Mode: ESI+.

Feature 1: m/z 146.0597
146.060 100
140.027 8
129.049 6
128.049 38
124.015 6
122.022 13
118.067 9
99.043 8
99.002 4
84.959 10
Ion formula C9H8NO+; adduct and structure open. This scan alone may not settle the call. RT 2.1 min.

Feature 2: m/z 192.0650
192.065 23 C10H10NO3+ (precursor)
174.055 36 C10H8NO2+
147.063 7
146.060 100 C9H8NO+
128.051 10
[M+H]+ of C10H9NO3, probably (2-oxo-2,3-dihydro-1H-indol-3-yl)acetic acid, O=C(O)CC1C(O)=Nc2ccccc21. Likely class: Indoles and derivatives. Confidence 0.78. RT 2.2 min.
Candidates for C10H9NO3 [M+H]+, with the chance of each: (2-oxo-2,3-dihydro-1H-indol-3-yl)acetic acid, O=C(O)CC1C(O)=Nc2ccccc21 (0.78); 4-hydroxy-1,2-dihydroquinoline-2-carboxylic acid, O=C(O)C1C=C(O)c2ccccc2N1 (0.03); other (0.19)

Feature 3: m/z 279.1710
279.171 40 C15H23N2O3+ (precursor)
259.164 3
223.019 4
222.042 3
178.056 14
177.055 100 C10H9O3+
149.061 3
145.030 20
134.038 6
117.034 6 C8H5O+
Likely formula C15H22N2O3 ([M+H]+, ion C15H23N2O3+). This scan alone may not settle the call. Confidence 0.91. RT 2.2 min.
Candidates for C15H22N2O3 [M+H]+, with the chance of each: Feruloylcadaverine, COc1cc(C=CC(=O)NCCCCCN)ccc1O (0.35); COc1ccc(C=CC(=O)NCCCCCN)cc1O (in silico) (0.04); other (0.61)

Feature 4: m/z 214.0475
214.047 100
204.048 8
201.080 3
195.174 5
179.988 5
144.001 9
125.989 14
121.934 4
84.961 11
Ion formula probably C10H9NNaO3+. This ion alone may not settle the call. RT 2.2 min.

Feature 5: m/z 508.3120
508.310 100
409.245 49 C20H33N4O5+
337.101 10
312.190 66 C15H26N3O4+
266.030 10
217.117 16
215.138 36
197.127 43 C8H15N5O+•
169.134 31 C9H17N2O+
167.113 9 C4H15N4O3+
Ion formula probably C25H42N5O6+. Confidence 0.53. RT 2.2 min.
Candidates for C25H41N5O6 [M+H]+, with the chance of each: CC(C)C(NC(=O)C1CCCN1C(=O)C1CCCN1C(=O)C(NC(=O)C1CCCN1)C(C)C)C(=O)O (in silico) (0.11); other (0.89)

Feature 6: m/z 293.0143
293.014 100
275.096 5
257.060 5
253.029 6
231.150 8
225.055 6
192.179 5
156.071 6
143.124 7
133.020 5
Ion formula probably C9H10N4NaO2S2+. This scan alone may not settle the call. RT 2.2 min.

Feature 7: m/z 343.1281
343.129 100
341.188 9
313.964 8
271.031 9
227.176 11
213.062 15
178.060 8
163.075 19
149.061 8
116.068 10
Ion formula probably C18H19N2O5+. This scan alone may not settle the call. RT 2.3 min.

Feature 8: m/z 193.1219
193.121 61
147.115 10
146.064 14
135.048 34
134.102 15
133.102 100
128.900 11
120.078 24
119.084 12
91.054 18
Ion formula C12H17O2+; adduct and structure open. RT 2.3 min.

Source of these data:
Species: Homo sapiens
Mass spectrometer: impact
Time: day 18
Extract: ethanol-water (9:1)
Method: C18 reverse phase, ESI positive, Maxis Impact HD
Clinical group: healthy
Material: feces
Study: Malawi Legume Study
Tags: Stool, metabolomics
